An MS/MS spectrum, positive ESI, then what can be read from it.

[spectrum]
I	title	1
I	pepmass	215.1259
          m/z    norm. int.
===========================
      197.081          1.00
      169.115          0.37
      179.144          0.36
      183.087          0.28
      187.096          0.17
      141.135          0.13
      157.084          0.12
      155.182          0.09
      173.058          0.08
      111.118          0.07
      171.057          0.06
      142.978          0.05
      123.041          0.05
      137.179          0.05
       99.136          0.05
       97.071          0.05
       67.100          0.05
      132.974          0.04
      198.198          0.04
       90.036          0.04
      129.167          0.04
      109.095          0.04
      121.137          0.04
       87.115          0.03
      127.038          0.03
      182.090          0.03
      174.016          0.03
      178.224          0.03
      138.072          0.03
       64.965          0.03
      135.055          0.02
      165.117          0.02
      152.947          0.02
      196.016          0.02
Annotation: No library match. Formula: undetermined. Precursor loses C2H4 to 187.096. Elutes at 2.6 min.

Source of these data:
MS platform: LTQ Velos ETD
Run type: blank
Method: lipidomics LC-MS/MS positive mode
Data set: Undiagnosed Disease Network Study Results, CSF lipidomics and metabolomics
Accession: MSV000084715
